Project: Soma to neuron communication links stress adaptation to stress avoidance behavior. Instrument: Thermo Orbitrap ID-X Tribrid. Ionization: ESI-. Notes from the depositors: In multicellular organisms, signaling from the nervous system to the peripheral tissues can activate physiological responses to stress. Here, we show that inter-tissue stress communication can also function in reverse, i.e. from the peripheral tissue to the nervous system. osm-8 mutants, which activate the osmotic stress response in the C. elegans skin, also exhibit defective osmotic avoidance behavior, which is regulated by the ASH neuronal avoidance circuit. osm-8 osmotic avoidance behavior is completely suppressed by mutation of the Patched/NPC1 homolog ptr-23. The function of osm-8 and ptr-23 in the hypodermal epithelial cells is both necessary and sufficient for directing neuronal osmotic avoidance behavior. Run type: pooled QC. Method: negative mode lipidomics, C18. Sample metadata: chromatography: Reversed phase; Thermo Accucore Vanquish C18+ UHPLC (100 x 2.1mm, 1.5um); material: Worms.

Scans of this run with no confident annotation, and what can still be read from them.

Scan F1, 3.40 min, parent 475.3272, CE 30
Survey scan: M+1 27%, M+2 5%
{"x": [59.0138], "i": [9999], "ion": ["C2H3O2-"]}
Call: Best ion formula, uncertain: C25H47O8-. This scan alone may not settle the call. (p = 0.82)

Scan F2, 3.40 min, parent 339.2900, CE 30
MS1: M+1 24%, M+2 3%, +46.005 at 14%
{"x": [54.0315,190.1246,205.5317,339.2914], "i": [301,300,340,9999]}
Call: Best ion formula, uncertain: C21H39O3-. This scan alone may not settle the call.

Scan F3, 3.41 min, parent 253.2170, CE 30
{"x": [77.1000,209.1540,253.2167], "i": [868,5654,9999], "ion": ["","C13H21O2- loss of C3H8","precursor"]}
Call: The ion is C16H29O2-. This scan alone may not settle the call. (p = 0.98) The spectrum may be mixed.

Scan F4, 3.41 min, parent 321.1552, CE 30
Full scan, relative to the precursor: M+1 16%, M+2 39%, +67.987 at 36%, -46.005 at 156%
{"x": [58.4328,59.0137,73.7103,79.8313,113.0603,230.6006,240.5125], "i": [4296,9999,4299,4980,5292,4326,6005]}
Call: Best ion formula, uncertain: C14H25O8-. This scan alone may not settle the call. Some main peaks are unassigned, so the spectrum may be mixed.

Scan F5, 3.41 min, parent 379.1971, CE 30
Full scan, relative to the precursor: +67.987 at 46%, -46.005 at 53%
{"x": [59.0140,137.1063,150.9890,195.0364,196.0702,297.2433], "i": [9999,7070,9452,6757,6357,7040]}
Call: Best ion formula, uncertain: C17H31O9-. This scan alone may not settle the call. Some main peaks are unassigned, so the spectrum may be mixed.

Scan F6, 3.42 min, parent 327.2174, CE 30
{"x": [59.0137,87.0091,113.0606,309.2431,327.2154], "i": [9999,4750,4523,8606,7167], "ion": ["C2H3O2-","C3H3O3-","C6H9O2-","","precursor"]}
Call: The ion is C18H31O5-. This scan alone may not settle the call. (p = 0.96) The spectrum may be mixed.

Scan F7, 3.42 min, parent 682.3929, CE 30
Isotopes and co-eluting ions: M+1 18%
{"x": [101.0244,197.0637,204.8379,281.2486,641.1341], "i": [9999,3559,3659,7685,4243], "ion": ["C4H5O3-","","","C18H33O2-",""]}
Call: Best ion formula, uncertain: C32H61NO12P-. Another ion of the same compound would help confirm this. (p = 0.60)

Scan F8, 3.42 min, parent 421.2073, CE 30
{"x": [59.0138,61.9884,84.9017,97.0662,152.0371,225.0369,361.1318], "i": [9999,1278,1069,1869,1235,1171,6191], "ion": ["C2H3O2-","","","C6H9O-","","",""]}
Call: Best ion formula, uncertain: C19H33O10-. This scan alone may not settle the call. (p = 0.84) The spectrum may be mixed.

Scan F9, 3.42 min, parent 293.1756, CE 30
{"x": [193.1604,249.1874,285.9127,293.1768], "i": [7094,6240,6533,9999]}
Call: C17H25O4-; most likely C17H26O4 as [M-H]-. No structure assigned. The spectrum may be mixed.

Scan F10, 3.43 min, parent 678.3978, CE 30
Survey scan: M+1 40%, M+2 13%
{"x": [115.0399,129.0556,168.0434,176.0474,224.0704,255.2332,281.2488,282.2528,394.3166,427.4677,506.3256,604.3592,605.3621], "i": [9999,502,386,229,324,247,3459,358,232,242,902,973,360], "ion": ["C5H7O3-","C6H9O3-","","","","","C18H33O2-","","","","C25H49NO7P- loss of C8H12O4","",""]}
Call: C33H61NO11P-; most likely C31H58NO9P as [M+CH3COO]-. No structure assigned. Class: Glycerophospholipids. (p = 0.70)

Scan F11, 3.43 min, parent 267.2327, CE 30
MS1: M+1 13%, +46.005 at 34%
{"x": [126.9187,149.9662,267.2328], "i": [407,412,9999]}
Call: Best ion formula, uncertain: C17H31O2-. This scan alone may not settle the call.

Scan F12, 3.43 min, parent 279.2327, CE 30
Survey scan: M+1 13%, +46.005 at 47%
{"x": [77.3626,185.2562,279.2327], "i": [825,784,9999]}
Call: The ion is C18H31O2-. This scan alone may not settle the call.

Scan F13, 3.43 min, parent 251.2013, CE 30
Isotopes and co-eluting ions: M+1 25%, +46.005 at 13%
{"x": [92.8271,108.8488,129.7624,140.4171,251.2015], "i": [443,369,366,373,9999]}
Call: The ion is C16H27O2-. This scan alone may not settle the call.

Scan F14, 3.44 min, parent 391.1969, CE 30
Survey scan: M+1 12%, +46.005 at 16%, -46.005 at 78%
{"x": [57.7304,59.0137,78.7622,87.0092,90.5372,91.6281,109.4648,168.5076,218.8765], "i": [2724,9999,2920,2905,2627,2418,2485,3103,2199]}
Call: Best ion formula, uncertain: C18H31O9-. Some main peaks are unassigned, so the spectrum may be mixed.

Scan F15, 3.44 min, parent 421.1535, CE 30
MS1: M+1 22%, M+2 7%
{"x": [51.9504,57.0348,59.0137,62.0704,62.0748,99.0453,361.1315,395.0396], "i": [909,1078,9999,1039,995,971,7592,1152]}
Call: Candidate ion formulas, none certain: C18H29O9S- (score 0.87, explains 66%); C20H26N2O6P- (score 0.12, explains 66%). If right, neutral C18H30O9S, [M-H]-. Under C18H29O9S-: peaks explained: 361.1315 C16H25O7S-, 99.0453 C5H7O2-, 59.0137 C2H3O2-, 57.0348 C3H5O-. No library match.

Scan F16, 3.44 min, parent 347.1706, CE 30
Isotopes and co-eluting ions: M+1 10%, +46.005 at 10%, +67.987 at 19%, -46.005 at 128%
{"x": [55.0163,58.9223,59.0138,154.8207,256.7751], "i": [2225,1931,9999,2042,2101], "ion": ["","","C2H3O2-","",""]}
Call: Best ion formula, uncertain: C16H27O8-. (p = 0.88)

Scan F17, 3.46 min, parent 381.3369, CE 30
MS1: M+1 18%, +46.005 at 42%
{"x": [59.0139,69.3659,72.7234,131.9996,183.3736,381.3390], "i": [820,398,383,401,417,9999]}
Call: Best ion formula, uncertain: C24H45O3-. This scan alone may not settle the call.

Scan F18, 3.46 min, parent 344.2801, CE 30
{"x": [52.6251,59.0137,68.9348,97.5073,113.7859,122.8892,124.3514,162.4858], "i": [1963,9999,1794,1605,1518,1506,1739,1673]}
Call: C19H38NO4-; most likely C19H39NO4 as [M-H]-. No structure assigned. Some main peaks are unassigned, so the spectrum may be mixed.

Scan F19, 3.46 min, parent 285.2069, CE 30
{"x": [59.0137,87.0087,143.1069,267.1971,285.2076], "i": [2898,2895,2418,3103,9999], "ion": ["C2H3O2-","C3H3O3- loss of C13H26O","C8H15O2- loss of C8H14O2","C16H27O3- loss of H2O","precursor"]}
Call: C16H29O4-; most likely C16H30O4 as [M-H]-. No structure assigned. (p = 0.70) The spectrum may be mixed.
Candidates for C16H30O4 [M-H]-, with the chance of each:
2-ethylhexanoyl 2-ethylhexaneperoxoate, CCCCC(CC)C(=O)OOC(=O)C(CC)CCCC, p=0.09
Ascolactone, CCCCCCCCCCCC1CC(O)C(O)C(=O)O1, p=0.04
other, p=0.87

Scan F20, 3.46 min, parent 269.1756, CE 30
{"x": [72.9932,126.1686,269.1757], "i": [4997,3597,9999], "ion": ["C2HO3- loss of C13H24O","","precursor"]}
Call: The ion is C15H25O4-. This scan alone may not settle the call. (p = 0.94) The spectrum may be mixed.

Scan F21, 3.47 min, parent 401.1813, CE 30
{"x": [59.0139,61.8285,96.2755,193.9029], "i": [9999,1822,1670,1584], "ion": ["C2H3O2-","","",""]}
Call: The ion is C19H29O9-. This scan alone may not settle the call. (p = 0.91) The spectrum may be mixed.

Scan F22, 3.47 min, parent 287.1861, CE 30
{"x": [59.0138,70.1041,86.1024,87.0089,122.9875,227.9735], "i": [9999,576,642,649,654,1599], "ion": ["C2H3O2-","","","C3H3O3-","",""]}
Call: Best ion formula, uncertain: C15H27O5-. This scan alone may not settle the call. (p = 0.79) The spectrum may be mixed.

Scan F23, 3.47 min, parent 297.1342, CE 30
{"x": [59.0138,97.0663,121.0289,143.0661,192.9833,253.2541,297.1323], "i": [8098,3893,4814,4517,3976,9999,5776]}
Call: The ion is C15H21O6-. This scan alone may not settle the call. The spectrum may be mixed.

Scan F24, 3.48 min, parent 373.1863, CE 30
{"x": [53.3326,59.0138,60.6008,71.0133,196.3766,366.4676,373.1854], "i": [1846,9999,1643,1942,1837,1842,3813], "ion": ["","C2H3O2-","","C3H3O2-","","","precursor"]}
Call: The ion is C18H29O8-. This scan alone may not settle the call. (p = 0.96) The spectrum may be mixed.

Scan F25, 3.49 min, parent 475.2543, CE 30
{"x": [59.0138], "i": [9999], "ion": ["C2H3O2-"]}
Call: Best ion formula, uncertain: C23H39O10-. This scan alone may not settle the call. (p = 0.72) The spectrum may be mixed.
